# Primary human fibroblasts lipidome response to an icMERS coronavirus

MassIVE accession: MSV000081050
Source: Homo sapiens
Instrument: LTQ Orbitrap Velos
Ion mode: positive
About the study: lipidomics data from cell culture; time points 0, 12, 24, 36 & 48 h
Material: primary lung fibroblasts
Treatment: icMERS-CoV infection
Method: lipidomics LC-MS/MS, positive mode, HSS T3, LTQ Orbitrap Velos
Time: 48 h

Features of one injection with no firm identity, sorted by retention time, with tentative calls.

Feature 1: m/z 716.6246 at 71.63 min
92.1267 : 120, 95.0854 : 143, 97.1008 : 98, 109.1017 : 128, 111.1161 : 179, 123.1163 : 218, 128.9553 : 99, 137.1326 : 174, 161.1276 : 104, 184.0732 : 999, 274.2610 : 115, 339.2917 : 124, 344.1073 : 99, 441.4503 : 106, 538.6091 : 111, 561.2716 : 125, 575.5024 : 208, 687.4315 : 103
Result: By mass alone: 137.1326 C10H17+, 123.1163 C9H15+, 111.1161 C8H15+, 109.1017 C8H13+, 97.1008 C7H13+, 95.0854 C7H11+. Formula: undetermined. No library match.

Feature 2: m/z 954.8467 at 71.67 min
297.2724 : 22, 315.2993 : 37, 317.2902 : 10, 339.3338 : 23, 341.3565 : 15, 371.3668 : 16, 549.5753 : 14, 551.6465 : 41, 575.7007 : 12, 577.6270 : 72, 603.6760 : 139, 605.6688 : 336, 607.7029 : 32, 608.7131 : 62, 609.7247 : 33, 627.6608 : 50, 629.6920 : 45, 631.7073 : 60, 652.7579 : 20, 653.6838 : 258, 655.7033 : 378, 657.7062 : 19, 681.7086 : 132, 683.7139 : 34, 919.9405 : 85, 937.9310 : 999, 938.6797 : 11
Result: Best ion formula, uncertain: C61H112NO6+.

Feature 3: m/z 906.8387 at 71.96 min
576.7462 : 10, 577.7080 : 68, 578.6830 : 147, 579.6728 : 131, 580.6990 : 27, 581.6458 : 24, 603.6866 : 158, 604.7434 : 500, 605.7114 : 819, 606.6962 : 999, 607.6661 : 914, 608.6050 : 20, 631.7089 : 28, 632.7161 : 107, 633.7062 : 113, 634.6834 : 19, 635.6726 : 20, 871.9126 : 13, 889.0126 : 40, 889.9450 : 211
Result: Best ion formula, uncertain: C57H110NO6+. The selected precursor is its M+2 isotope peak.

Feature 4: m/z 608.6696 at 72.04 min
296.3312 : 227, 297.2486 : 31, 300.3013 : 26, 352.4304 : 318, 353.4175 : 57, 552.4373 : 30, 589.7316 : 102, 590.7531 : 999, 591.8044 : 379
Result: Reads as inorganic or metal-containing ion.

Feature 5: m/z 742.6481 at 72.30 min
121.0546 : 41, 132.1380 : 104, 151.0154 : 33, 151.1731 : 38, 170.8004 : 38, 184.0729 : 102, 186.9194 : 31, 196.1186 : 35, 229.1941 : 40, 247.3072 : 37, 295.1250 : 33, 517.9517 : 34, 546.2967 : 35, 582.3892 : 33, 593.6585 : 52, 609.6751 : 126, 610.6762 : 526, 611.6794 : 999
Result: Best ion formula, uncertain: C51H84NO2+. A better scan would help confirm this. Much of the strong signal is not assigned to this ion.

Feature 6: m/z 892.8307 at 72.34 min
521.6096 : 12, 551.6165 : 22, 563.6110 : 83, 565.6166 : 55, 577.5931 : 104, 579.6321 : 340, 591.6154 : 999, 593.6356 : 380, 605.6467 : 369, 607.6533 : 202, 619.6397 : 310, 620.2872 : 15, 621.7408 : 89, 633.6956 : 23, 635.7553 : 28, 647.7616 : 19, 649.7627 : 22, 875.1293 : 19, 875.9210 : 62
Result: Best ion formula, uncertain: C56H110NO6+.

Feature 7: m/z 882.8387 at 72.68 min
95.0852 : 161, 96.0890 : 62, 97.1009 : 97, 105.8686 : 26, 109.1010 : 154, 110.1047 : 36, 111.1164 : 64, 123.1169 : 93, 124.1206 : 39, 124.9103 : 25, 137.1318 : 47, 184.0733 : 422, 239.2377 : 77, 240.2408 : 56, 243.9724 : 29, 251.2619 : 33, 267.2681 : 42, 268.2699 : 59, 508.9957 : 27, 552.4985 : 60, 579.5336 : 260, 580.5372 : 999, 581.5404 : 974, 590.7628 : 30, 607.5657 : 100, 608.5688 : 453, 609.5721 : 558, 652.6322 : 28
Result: By mass alone: 123.1169 C9H15+, 111.1164 C8H15+, 109.1010 C8H13+, 97.1009 C7H13+, 95.0852 C7H11+. Formula: undetermined. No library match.

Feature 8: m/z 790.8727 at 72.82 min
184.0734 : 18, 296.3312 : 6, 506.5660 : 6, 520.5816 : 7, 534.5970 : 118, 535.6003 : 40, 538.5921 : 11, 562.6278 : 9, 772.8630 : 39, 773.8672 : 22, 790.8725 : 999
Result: Tentatively N,N-dioctadecyloctadecan-1-amine oxide, CCCCCCCCCCCCCCCCCC[N+]([O-])(CCCCCCCCCCCCCCCCCC)CCCCCCCCCCCCCCCCCC or a related isomer (C54H111NO, [M+H]+).
Peak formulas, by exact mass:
296.3312: C20H42N+
506.5660: C35H72N+
520.5816: C36H74N+
534.5970: C37H76N+
538.5921: C36H76NO+
562.6278: C39H80N+
772.8630: C54H110N+ loss of H2O
790.8725: precursor
Possible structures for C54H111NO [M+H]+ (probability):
N,N-dioctadecyloctadecan-1-amine oxide, CCCCCCCCCCCCCCCCCC[N+]([O-])(CCCCCCCCCCCCCCCCCC)CCCCCCCCCCCCCCCCCC: 0.60
not listed: 0.40
